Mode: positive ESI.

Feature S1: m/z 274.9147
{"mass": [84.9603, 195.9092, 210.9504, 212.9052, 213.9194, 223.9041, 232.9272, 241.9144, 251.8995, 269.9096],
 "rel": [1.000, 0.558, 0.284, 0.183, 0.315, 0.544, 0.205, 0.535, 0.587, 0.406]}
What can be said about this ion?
Reads as inorganic or metal-containing ion. Estimated probability 0.80. RT = 33 s

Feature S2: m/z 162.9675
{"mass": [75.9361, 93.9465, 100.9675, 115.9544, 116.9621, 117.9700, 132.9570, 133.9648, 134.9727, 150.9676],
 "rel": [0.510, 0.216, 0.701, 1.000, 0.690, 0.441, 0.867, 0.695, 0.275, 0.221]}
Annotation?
Reads as inorganic or metal-containing ion. Estimated probability 0.80. RT = 34 s

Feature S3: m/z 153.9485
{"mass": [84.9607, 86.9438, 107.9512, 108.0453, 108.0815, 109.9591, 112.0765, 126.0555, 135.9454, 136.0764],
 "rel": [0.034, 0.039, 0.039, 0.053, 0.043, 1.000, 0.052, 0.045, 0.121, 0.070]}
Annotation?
Reads as inorganic or metal-containing ion. Estimated probability 0.80. RT = 34 s

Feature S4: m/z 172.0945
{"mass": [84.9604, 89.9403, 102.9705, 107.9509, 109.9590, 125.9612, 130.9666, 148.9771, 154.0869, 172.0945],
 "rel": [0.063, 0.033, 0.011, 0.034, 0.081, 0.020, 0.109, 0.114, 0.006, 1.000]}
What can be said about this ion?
Reads as inorganic or metal-containing ion. Estimated probability 0.80. RT = 36 s

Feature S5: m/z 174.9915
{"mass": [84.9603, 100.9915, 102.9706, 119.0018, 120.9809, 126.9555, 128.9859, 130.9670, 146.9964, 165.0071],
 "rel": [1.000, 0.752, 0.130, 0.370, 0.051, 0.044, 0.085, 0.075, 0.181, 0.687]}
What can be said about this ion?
Likely calcium adduct ion: CaC4H7O5+. Estimated probability 0.83. RT = 51 s

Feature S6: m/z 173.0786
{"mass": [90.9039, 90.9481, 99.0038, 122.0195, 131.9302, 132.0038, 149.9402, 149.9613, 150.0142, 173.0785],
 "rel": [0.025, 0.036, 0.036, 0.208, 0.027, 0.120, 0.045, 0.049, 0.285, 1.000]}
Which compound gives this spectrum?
Tentative composition C6H14NaO4+. This spectrum alone may not be enough to confirm it. RT = 93 s

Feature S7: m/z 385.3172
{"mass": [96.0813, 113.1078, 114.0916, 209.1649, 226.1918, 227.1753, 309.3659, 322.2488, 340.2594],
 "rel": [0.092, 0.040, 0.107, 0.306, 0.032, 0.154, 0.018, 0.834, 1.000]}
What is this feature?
Formula candidates: C20H41N4O3+ 0.75. Top candidate: [M+H]+ of C20H40N4O3. Under C20H41N4O3+: fragment formulas: 340.2594 C18H34N3O3+, 322.2488 C18H32N3O2+, 227.1753 C12H23N2O2+, 209.1649 C12H21N2O+, 114.0916 C6H12NO+, 113.1078 C6H13N2+, 96.0813 C6H10N+. Neutral losses: C2H7N to 340.2594. RT = 185 s

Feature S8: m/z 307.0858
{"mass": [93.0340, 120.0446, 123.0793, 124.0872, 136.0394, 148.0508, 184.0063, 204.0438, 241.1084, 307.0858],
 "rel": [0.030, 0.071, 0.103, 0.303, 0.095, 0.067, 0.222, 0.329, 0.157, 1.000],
 "label": ["C6H5O+", "C7H6NO+ (*c1ccc(NC=O)cc1)", "C6H9N3+•", "C6H10N3+ (*Nc1nc(C)cc(C)n1)", "C7H6NO2+", "C7H6N3O+", "C7H6NO3S+ (*S(=O)(=O)c1ccc(NC=O)cc1)", "C6H10N3O3S+", "C13H13N4O+", "C13H15N4O3S+ (precursor)"]}
What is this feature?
Likely Cc1cc(C)nc(NS(=O)(=O)c2ccc(NC=O)cc2)n1 (C13H14N4O3S, [M+H]+). Class: Benzene and substituted derivatives. Estimated probability 0.73. RT = 190 s.
Ranked candidates for C13H14N4O3S [M+H]+: Cc1cc(C)nc(NS(=O)(=O)c2ccc(NC=O)cc2)n1 0.73; other 0.27

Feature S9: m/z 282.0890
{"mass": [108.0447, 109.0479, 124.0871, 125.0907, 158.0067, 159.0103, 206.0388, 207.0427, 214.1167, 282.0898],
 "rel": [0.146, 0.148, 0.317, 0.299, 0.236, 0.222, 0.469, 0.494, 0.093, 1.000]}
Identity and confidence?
Fragments with one fitting formula: 124.0871 C6H10N3+, 108.0447 C6H6NO+. RT = 200 s

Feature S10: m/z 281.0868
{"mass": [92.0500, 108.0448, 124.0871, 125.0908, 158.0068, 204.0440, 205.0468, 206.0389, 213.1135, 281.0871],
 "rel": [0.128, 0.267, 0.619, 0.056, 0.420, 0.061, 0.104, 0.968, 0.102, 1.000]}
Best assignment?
Fragments with one fitting formula: 124.0871 C6H10N3+, 108.0448 C6H6NO+, 92.0500 C6H6N+. RT = 201 s

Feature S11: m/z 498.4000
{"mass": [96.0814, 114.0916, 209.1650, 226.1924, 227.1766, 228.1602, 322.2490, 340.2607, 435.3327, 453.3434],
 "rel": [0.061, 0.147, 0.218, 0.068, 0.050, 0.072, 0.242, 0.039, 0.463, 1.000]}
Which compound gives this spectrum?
Neutral losses: C2H7N to 453.3434. Fragments with one fitting formula: 114.0916 C6H12NO+, 96.0814 C6H10N+. RT = 201 s

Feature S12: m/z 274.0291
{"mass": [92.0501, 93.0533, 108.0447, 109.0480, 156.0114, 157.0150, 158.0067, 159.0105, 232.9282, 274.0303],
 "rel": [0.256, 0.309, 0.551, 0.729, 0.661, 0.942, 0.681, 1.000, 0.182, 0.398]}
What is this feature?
Fragments with one fitting formula: 108.0447 C6H6NO+, 92.0501 C6H6N+. RT = 204 s

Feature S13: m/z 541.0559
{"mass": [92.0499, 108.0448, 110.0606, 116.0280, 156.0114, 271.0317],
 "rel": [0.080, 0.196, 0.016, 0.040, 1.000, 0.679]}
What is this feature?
The ion at 271.0317 would be the monomer if this is a proton-bound dimer. Fragments with one fitting formula: 108.0448 C6H6NO+, 92.0499 C6H6N+. RT = 204 s

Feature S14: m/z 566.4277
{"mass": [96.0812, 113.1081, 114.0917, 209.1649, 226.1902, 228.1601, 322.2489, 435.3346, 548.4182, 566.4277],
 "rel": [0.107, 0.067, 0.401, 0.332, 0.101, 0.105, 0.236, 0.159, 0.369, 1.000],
 "label": ["C6H10N+", "C6H13N2+", "C6H12NO+", "C12H21N2O+", "", "C12H22NO3+", "C18H32N3O2+", "C24H43N4O3+", "C30H54N5O4+", "C30H56N5O5+ (precursor)"]}
Annotation?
Tentatively O=C1CCCCCNC(=O)CCCCCNC(=O)CCCCCNC(=O)CCCCCNC(=O)CCCCCN1 (C30H55N5O5, [M+H]+). Estimated probability 0.58. RT = 211 s.
Ranked candidates for C30H55N5O5 [M+H]+: O=C1CCCCCNC(=O)CCCCCNC(=O)CCCCCNC(=O)CCCCCNC(=O)CCCCCN1 0.58; other 0.42

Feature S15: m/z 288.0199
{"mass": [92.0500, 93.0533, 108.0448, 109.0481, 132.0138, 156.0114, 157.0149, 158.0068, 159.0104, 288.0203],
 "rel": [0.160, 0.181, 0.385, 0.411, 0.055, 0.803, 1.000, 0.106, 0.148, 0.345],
 "label": ["C6H6N+", "", "C6H6NO+", "", "", "C6H6NO2S+", "", "", "C4H5N3O2S+•", "C10H11ClN3O3S+ (precursor)"]}
What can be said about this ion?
Ion formula C10H11ClN3O3S+; adduct and structure open. Estimated probability 0.94. RT = 226 s

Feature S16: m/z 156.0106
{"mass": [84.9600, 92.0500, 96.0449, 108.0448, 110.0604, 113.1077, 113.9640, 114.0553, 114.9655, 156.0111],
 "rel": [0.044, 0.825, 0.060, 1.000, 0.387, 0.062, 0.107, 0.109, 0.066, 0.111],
 "label": ["", "C6H6N+", "C5H6NO+", "C6H6NO+", "", "", "C3NO2S+", "", "", "C6H6NO2S+ (precursor)"]}
What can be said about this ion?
Likely formula C6H5NO2S ([M+H]+, ion C6H6NO2S+). Estimated probability 0.84. RT = 227 s

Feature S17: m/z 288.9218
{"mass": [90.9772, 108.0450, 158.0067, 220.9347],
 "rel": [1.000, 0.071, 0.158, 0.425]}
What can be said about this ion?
Reads as inorganic or metal-containing ion. Estimated probability 0.65. RT = 230 s

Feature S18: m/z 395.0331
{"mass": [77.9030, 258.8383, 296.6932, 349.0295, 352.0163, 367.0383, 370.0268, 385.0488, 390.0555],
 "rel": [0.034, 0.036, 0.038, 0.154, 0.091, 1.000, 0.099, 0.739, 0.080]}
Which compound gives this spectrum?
Neutral losses: CO to 367.0383, CH2O2 to 349.0295. RT = 262 s

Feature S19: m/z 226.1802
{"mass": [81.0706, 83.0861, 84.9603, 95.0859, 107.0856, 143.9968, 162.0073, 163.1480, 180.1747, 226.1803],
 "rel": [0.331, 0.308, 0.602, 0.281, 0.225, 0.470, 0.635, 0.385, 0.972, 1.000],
 "label": ["C6H9+", "C6H11+", "", "C7H11+", "C8H11+", "", "", "C12H19+", "C12H22N+", "C13H24NO2+ (precursor)"]}
What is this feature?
Tentative composition C13H24NO2+. Estimated probability 0.80. RT = 287 s

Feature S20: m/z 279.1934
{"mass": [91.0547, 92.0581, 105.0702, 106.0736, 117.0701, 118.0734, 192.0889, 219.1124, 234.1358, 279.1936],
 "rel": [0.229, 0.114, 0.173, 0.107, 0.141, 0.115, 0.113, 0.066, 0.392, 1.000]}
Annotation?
Ion formula C20H24N+; adduct and structure open. What was isolated is the M+1 isotope of that ion. RT = 294 s

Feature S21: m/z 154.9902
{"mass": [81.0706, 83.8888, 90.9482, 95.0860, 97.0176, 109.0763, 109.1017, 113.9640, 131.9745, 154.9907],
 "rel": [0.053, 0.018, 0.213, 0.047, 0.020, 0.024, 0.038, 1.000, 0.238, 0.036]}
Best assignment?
Likely iron adduct ion: FeC4H7N2O+. Estimated probability 0.92. RT = 324 s

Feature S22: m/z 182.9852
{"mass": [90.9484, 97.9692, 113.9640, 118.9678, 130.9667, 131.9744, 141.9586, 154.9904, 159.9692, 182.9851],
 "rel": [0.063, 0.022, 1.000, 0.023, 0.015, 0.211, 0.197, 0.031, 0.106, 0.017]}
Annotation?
Reads as inorganic or metal-containing ion. Estimated probability 0.80. RT = 327 s

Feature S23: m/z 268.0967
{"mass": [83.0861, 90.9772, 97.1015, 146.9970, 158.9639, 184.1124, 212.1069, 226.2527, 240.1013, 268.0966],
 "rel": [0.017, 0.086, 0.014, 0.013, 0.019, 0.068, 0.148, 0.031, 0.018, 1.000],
 "label": ["", "", "", "", "", "C13H14N+", "C14H14NO+", "", "", "C16H14NO3+ (precursor)"]}
Annotation?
Tentative composition C16H14NO3+. Estimated probability 0.87. RT = 329 s.
Ranked candidates for C16H15NO4 [M+H-H2O]+: Coumarin 343, O=C(O)c1cc2cc3c4c(c2oc1=O)CCCN4CCC3 0.30; other 0.70

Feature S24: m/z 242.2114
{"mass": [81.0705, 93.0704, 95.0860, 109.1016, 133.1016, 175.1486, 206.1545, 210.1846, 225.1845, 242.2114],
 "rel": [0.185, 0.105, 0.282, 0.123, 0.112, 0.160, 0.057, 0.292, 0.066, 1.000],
 "label": ["C6H9+", "C7H9+", "C7H11+", "C8H13+", "C10H13+", "C13H19+", "", "", "", "C14H28NO2+ (precursor)"]}
Which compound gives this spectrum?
Ion formula C14H28NO2+; adduct and structure open. Estimated probability 1.00. RT = 332 s

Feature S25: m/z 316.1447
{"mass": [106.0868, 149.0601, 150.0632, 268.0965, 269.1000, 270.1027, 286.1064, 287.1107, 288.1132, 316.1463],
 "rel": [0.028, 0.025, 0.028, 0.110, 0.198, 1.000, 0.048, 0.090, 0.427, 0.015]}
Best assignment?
Formula candidates: C20H18N3O+ 0.45. Neutral losses: C2H4 to 288.1132, C2H6O to 270.1027. RT = 345 s

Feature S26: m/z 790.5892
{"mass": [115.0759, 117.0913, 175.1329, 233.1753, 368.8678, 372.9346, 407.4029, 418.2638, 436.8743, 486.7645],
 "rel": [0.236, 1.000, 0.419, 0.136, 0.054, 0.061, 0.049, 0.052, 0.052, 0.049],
 "label": ["C6H11O2+", "C6H13O2+", "C9H19O3+", "C12H25O4+", "", "", "", "", "", ""]}
What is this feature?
Likely CC(O)COC(C)COC(C)COC(C)COC(C)COC(C)COC(C)COC(C)COC(C)COC(C)COC(C)COC(C)COC(C)CO (C39H80O14, [M+NH4]+). Estimated probability 0.74. RT = 348 s.
Ranked candidates for C39H80O14 [M+NH4]+: CC(O)COC(C)COC(C)COC(C)COC(C)COC(C)COC(C)COC(C)COC(C)COC(C)COC(C)COC(C)COC(C)CO 0.74; other 0.26

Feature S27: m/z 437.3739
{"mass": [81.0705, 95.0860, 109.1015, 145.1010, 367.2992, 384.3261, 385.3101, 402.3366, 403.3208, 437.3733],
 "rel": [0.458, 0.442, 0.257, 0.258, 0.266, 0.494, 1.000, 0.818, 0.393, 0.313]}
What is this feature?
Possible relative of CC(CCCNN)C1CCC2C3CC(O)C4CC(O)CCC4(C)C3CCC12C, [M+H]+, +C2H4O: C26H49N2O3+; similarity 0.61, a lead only. Formula candidates: C26H49N2O3+ 0.95. Top candidate: [M+H]+ of C26H48N2O3. Under C26H49N2O3+: fragments: 402.3366 C26H44NO2+, 384.3261 C26H42NO+, 145.1010 C11H13+, 109.1015 C8H13+, 95.0860 C7H11+, 81.0705 C6H9+. RT = 352 s

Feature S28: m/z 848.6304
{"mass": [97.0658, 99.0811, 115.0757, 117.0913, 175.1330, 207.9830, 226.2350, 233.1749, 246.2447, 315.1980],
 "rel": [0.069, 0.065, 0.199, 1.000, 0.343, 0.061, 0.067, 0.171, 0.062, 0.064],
 "label": ["C6H9O+", "C6H11O+", "C6H11O2+", "C6H13O2+", "C9H19O3+", "", "", "C12H25O4+", "", ""]}
Which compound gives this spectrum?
Likely CC(O)COC(C)COC(C)COC(C)COC(C)COC(C)COC(C)COC(C)COC(C)COC(C)COC(C)COC(C)COC(C)COC(C)CO (C42H86O15, [M+NH4]+). Estimated probability 0.75. RT = 354 s.
Ranked candidates for C42H86O15 [M+NH4]+: CC(O)COC(C)COC(C)COC(C)COC(C)COC(C)COC(C)COC(C)COC(C)COC(C)COC(C)COC(C)COC(C)COC(C)CO 0.75; other 0.25

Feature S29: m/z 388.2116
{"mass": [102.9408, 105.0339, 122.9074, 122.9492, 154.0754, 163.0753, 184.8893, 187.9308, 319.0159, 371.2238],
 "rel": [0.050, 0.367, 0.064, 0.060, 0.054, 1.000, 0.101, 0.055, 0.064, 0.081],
 "label": ["", "C7H5O+", "", "", "", "C10H11O2+", "", "", "", ""]}
Best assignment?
Likely formula C22H26O5 ([M+NH4]+, ion C22H30NO5+). Estimated probability 0.85. RT = 356 s

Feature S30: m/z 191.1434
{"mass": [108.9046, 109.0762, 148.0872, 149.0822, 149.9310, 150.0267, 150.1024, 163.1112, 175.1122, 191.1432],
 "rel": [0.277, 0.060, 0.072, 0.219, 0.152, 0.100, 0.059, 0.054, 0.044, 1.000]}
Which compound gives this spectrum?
Fragments with one fitting formula: 150.1024 C8H12N3+, 148.0872 C8H10N3+. RT = 361 s

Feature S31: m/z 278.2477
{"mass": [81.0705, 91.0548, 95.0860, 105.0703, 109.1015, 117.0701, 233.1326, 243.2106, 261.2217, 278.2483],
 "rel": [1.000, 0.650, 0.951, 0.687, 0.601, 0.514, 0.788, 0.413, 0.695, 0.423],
 "label": ["C6H9+", "C7H7+", "C7H11+", "C8H9+", "C8H13+", "C9H9+", "", "C18H27+", "C18H29O+", "C18H32NO+ (precursor)"]}
Annotation?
Tentatively the lipid FA 18:3 amide (C18H31NO, [M+H]+). Estimated probability 0.54. RT = 364 s

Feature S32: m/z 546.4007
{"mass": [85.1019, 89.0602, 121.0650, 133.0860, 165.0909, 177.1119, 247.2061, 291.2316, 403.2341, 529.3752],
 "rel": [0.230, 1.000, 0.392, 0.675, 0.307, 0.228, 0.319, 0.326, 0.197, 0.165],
 "label": ["C6H13+", "", "C8H9O+", "", "C10H13O2+", "", "C17H27O+", "", "C20H35O8+", "C29H53O8+"]}
Best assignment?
[M+NH4]+ of C29H52O8; a weak lead is CCCCCCCCCc1ccc(OCCOCCOCCOCCOCCOCCOCCO)cc1 or something close to it. Class: Benzene and substituted derivatives. Estimated probability 0.52. RT = 365 s.
Ranked candidates for C29H52O8 [M+NH4]+: CCCCCCCCCc1ccc(OCCOCCOCCOCCOCCOCCOCCO)cc1 0.22; CCCCCCC(C)(C)c1ccc(OCCOCCOCCOCCOCCOCCOCCO)cc1 0.18; other 0.60

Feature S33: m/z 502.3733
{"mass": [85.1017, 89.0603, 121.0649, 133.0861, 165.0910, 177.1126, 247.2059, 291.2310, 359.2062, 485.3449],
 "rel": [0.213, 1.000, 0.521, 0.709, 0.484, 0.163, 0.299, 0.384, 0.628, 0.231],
 "label": ["C6H13+", "", "C8H9O+", "", "C10H13O2+", "", "C17H27O+", "", "C18H31O7+", ""]}
Identity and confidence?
[M+NH4]+ of C27H48O7; a weak lead is CCCCCCCCCc1ccc(OCCOCCOCCOCCOCCOCCO)cc1 or something close to it. Estimated probability 0.51. RT = 366 s.
Ranked candidates for C27H48O7 [M+NH4]+: CCCCCCC(C)(C)c1ccc(OCCOCCOCCOCCOCCOCCO)cc1 0.21; CCCCCCCCCc1ccc(OCCOCCOCCOCCOCCOCCO)cc1 0.14; other 0.65

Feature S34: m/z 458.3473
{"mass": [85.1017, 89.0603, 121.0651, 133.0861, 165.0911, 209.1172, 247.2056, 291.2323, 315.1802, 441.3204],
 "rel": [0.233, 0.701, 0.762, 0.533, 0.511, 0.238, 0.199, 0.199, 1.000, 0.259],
 "label": ["C6H13+", "", "C8H9O+", "", "C10H13O2+", "C12H17O3+", "C17H27O+", "", "C16H27O6+", ""]}
Annotation?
[M+NH4]+ of C25H44O6; a weak lead is CCCCCCCCCc1ccc(OCCOCCOCCOCCOCCO)cc1 or something close to it. Estimated probability 0.51. RT = 366 s.
Ranked candidates for C25H44O6 [M+NH4]+: CCCCCCC(C)(C)c1ccc(OCCOCCOCCOCCOCCO)cc1 0.28; CCCCCCCCCc1ccc(OCCOCCOCCOCCOCCO)cc1 0.14; other 0.58

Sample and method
Acquired on: Q Exactive
Sample: run type: pooled QC
Data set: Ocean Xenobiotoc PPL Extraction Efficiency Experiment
